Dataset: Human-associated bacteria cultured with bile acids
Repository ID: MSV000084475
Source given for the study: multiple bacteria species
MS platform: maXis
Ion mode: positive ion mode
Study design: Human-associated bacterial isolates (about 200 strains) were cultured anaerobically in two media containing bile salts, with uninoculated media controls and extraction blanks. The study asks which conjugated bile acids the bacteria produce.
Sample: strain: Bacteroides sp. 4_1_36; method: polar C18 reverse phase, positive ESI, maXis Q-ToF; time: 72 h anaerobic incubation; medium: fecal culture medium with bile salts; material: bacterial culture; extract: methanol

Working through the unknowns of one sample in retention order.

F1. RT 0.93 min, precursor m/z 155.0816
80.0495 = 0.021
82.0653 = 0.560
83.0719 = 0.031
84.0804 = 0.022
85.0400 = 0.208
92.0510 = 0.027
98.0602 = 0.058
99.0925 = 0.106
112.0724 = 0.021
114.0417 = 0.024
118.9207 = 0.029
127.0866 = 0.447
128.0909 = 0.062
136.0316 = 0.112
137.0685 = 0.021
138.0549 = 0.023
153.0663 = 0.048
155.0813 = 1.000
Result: Likely Cyclo-prolylglycine, O=C1NCC(=O)N2CCCC12 or a close isomer (C7H10N2O2, [M+H]+). Likely class: Carboxylic acids and derivatives.
Peak assignments: 155.0813: precursor | 138.0549: C7H8NO2+ loss of NH3 | 127.0866: C6H11N2O+ loss of CO | 99.0925: C5H11N2+ loss of C2O2 | 98.0602: C5H8NO+ loss of C2H3NO | 85.0400: C3H5N2O+ loss of C4H6O | 82.0653: C5H8N+ loss of C2H3NO2
Structure candidates for C7H10N2O2 [M+H]+, most likely first: Cyclo-prolylglycine, O=C1NCC(=O)N2CCCC12: 0.79 | 3-prop-2-enylpiperazine-2,5-dione, C=CCC1NC(=O)CNC1=O: 0.08 | other: 0.13

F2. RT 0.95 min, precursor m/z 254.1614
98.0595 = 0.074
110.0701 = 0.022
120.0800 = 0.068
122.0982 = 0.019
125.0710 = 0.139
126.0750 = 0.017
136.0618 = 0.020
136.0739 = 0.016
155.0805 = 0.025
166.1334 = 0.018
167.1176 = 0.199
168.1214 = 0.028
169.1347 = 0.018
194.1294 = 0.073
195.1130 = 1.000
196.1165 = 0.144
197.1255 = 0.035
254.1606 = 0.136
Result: Tentatively Verpacamide A, NC(N)=NCCCC1NC(=O)C2CCCN2C1=O or a related isomer (C11H19N5O2, [M+H]+). Likely class: Carboxylic acids and derivatives.
Peak assignments: 254.1606: precursor | 195.1130: C10H15N2O2+ loss of CH5N3 | 194.1294: C10H16N3O+ loss of CH4N2O | 167.1176: C9H15N2O+ loss of C2H5N3O | 125.0710: C6H9N2O+ loss of C5H11N3O | 120.0800: C8H10N+ loss of C3H10N4O2 | 98.0595: C5H8NO+ loss of C6H12N4O
Structure candidates for C11H19N5O2 [M+H]+, most likely first: Verpacamide A, NC(N)=NCCCC1NC(=O)C2CCCN2C1=O: 0.67 | other: 0.33

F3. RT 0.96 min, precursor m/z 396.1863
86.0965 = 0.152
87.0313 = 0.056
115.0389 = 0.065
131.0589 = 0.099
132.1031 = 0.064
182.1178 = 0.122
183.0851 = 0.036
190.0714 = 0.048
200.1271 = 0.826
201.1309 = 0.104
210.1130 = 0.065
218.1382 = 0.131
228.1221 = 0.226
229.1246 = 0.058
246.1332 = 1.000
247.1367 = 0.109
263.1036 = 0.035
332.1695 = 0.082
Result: Ion C16H30NO10+, likely [M+H]+ of C16H29NO10; structure open.
Peak assignments: 332.1695: C15H26NO7+ loss of CH2O2 + H2O | 246.1332: C11H20NO5+ loss of C5H10O5 | 228.1221: C11H18NO4+ loss of C5H12O6 | 218.1382: C10H20NO4+ loss of C6H10O6 | 210.1130: C11H16NO3+ loss of C5H14O7 | 200.1271: C10H18NO3+ loss of C6H12O7 | 190.0714: C7H12NO5+ | 182.1178: C10H16NO2+ | 115.0389: C5H7O3+ | 86.0965: C5H12N+

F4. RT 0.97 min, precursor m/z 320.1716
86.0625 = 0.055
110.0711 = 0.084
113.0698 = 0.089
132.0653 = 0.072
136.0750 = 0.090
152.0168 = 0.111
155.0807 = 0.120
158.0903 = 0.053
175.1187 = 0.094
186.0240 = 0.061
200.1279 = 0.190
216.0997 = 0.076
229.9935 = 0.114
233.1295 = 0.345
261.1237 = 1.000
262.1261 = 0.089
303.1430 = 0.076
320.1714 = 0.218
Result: Ion C15H22N5O3+, likely [M+H]+ of C15H21N5O3; structure open.
Peak assignments: 320.1714: precursor | 261.1237: C14H17N2O3+ loss of CH5N3 | 200.1279: C10H18NO3+ loss of C5H4N4 | 175.1187: C6H15N4O2+ loss of C9H7NO | 155.0807: C7H11N2O2+ loss of C8H11N3O | 136.0750: C8H10NO+ loss of C7H12N4O2 | 132.0653: C5H10NO3+ loss of C10H12N4 | 110.0711: C5H8N3+
Structure candidates, most likely first: N=C(N)NCCCC1NC(=O)C(Cc2ccc(O)cc2)NC1=O as [M+H]+: 0.37 | Kyotorphin, N=C(N)NCCCC(NC(=O)C(N)Cc1ccc(O)cc1)C(=O)O as [M+H-H2O]+: 0.13 | other: 0.50

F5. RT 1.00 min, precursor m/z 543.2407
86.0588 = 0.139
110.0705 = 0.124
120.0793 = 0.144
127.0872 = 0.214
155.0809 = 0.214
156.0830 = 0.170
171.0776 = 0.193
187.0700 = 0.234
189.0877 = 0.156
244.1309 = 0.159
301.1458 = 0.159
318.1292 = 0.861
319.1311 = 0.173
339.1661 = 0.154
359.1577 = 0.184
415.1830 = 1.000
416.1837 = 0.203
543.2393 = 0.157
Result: Ion C22H35N6O10+, likely [M+H]+ of C22H34N6O10; structure open. A better scan would help confirm this.
Peak assignments: 543.2393: precursor | 318.1292: C12H20N3O7+ | 187.0700: C5H9N5O3+• | 155.0809: C7H11N2O2+ | 127.0872: C6H11N2O+ | 110.0705: C5H8N3+

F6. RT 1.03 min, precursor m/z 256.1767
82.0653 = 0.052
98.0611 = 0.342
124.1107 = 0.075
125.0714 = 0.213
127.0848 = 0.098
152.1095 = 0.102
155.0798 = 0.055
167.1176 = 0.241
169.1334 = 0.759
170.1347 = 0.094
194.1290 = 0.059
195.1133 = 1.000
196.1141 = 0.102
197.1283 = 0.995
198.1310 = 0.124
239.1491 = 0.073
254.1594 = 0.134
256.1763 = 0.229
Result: Tentative composition C11H22N5O2+. Likely class: Carboxylic acids and derivatives.
Peak assignments: 256.1763: precursor | 239.1491: C11H19N4O2+ loss of NH3 | 197.1283: C10H17N2O2+ loss of CH5N3 | 195.1133: C10H15N2O2+ loss of CH7N3 | 194.1290: C10H16N3O+ loss of CH6N2O | 169.1334: C9H17N2O+ loss of C2H5N3O | 167.1176: C9H15N2O+ loss of C2H7N3O | 125.0714: C6H9N2O+ loss of C5H13N3O | 82.0653: C5H8N+ loss of C6H14N4O2
Structure candidates for C11H21N5O2 [M+H]+, most likely first: CC(C)C1NC(=O)C(CCCNC(=N)N)NC1=O (in silico): 0.16 | other: 0.84

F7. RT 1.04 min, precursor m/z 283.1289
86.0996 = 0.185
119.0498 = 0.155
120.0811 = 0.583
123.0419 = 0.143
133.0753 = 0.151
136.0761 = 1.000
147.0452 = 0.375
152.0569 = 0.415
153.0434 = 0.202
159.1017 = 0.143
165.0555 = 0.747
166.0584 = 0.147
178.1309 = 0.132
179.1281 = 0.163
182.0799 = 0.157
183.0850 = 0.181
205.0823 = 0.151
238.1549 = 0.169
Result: Ion C13H19N2O5+, likely [M+H]+ of C13H18N2O5; structure open.

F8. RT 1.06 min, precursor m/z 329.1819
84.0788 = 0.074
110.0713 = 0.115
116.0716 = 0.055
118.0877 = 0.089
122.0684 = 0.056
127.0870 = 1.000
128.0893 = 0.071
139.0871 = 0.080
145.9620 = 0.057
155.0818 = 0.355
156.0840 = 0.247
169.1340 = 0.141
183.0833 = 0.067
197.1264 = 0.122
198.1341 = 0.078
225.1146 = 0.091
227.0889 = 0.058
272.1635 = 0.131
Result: Ion C14H25N4O5+, likely [M+H]+ of C14H24N4O5; structure open.
Peak assignments: 169.1340: C9H17N2O+ loss of C5H8N2O4 | 155.0818: C7H11N2O2+ loss of C7H14N2O3 | 139.0871: C7H11N2O+ loss of C7H14N2O4 | 127.0870: C6H11N2O+ | 110.0713: C5H8N3+
Structure candidates for C14H24N4O5 [M+H]+, most likely first: Asn-Val-Pro, CC(C)C(NC(=O)C(N)CC(N)=O)C(=O)N1CCCC1C(=O)O: 0.07 | O=C(O)CN1CCN(CC(=O)O)CCN2CCN(CC1)CC2=O: 0.04 | CCCC(NC(=O)CNC(=O)C1CCCN1C(=O)CN)C(=O)O (in silico): 0.04 | other: 0.85

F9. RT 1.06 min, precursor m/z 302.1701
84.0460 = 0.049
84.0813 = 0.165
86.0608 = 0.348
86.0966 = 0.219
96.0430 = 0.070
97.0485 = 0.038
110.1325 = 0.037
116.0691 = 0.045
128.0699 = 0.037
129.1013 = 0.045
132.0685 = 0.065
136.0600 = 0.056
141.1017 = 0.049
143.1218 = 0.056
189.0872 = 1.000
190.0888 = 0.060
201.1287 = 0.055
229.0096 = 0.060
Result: Ion C13H24N3O5+, likely [M+H]+ of C13H23N3O5; structure open. A better scan would help confirm this.
Peak assignments: 189.0872: C7H13N2O4+ loss of C6H11NO | 141.1017: C7H13N2O+ loss of C6H11NO4 | 136.0600: C4H10NO4+ loss of C9H14N2O | 129.1013: C6H13N2O+ loss of C7H11NO4 | 86.0966: C5H12N+ | 86.0608: C4H8NO+ | 84.0813: C5H10N+

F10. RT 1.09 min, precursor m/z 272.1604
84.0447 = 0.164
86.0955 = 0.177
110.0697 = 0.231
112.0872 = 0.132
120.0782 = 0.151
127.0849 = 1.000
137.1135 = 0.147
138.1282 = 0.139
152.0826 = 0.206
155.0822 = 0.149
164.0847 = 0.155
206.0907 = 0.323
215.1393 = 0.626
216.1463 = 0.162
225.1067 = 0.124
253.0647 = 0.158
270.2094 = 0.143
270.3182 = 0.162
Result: The ion is C12H22N3O4+. A better scan would help confirm this.

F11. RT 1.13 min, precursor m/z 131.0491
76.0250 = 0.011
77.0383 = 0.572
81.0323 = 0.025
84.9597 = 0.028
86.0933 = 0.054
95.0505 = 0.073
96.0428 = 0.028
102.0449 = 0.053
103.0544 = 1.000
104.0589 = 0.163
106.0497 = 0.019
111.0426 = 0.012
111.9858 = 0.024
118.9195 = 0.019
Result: The ion is C9H7O+. A better scan would help confirm this.
Peak assignments: 103.0544: C8H7+ loss of CO | 77.0383: C6H5+ loss of C3H2O

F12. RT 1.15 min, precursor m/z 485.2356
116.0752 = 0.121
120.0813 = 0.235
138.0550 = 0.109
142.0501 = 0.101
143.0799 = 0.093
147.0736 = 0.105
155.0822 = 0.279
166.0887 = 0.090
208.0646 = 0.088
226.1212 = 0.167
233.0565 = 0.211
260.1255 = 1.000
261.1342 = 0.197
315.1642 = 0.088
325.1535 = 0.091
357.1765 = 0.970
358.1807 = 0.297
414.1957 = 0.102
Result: Tentative composition C20H33N6O8+. A better scan would help confirm this.
Peak assignments: 357.1765: C15H25N4O6+ loss of C5H8N2O2 | 226.1212: C13H14N4+• | 155.0822: C7H11N2O2+ | 142.0501: C6H8NO3+ | 138.0550: C7H8NO2+ | 120.0813: C8H10N+

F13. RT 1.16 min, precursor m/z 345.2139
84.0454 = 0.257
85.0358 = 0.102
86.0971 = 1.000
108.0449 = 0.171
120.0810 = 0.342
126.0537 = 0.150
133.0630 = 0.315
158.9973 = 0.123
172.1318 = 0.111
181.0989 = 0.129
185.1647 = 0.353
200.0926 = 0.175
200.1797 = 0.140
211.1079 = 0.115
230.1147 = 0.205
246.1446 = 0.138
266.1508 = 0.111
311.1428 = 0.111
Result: Tentative composition C15H29N4O5+. The call may need more than this one scan.
Peak assignments: 246.1446: C10H20N3O4+ loss of C5H9NO | 211.1079: C10H15N2O3+ loss of C5H14N2O2 | 185.1647: C10H21N2O+ loss of C5H8N2O4 | 133.0630: C7H7N3+• | 126.0537: C4H6N4O+• | 120.0810: C8H10N+ | 108.0449: C6H6NO+ | 86.0971: C5H12N+
Structure candidates for C15H28N4O5 [M+H]+, most likely first: Val-Asn-Leu, CC(C)CC(NC(=O)C(CC(N)=O)NC(=O)C(N)C(C)C)C(=O)O: 0.08 | Val-Asn-Ile, CCC(C)C(NC(=O)C(CC(N)=O)NC(=O)C(N)C(C)C)C(=O)O: 0.03 | other: 0.89

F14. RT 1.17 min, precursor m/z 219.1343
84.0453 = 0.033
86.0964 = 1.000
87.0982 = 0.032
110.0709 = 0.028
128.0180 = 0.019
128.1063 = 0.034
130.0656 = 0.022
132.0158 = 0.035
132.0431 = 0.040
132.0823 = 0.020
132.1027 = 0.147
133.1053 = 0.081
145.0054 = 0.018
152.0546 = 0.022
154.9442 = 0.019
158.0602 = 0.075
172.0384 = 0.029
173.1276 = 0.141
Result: Ion C9H19N2O4+, likely [M+H]+ of C9H18N2O4; structure open. Likely class: Carboxylic acids and derivatives. A better scan would help confirm this.
Peak assignments: 173.1276: C8H17N2O2+ loss of CH2O2 | 132.1027: C6H14NO2+ loss of C3H5NO2 | 86.0964: C5H12N+ loss of C4H7NO4

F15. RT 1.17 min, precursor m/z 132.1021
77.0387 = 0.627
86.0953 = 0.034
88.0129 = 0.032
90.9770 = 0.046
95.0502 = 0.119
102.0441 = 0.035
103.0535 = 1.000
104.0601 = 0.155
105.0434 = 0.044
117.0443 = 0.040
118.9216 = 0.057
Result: Tentative composition C6H14NO2+. Much of the strong signal is not assigned to this ion.
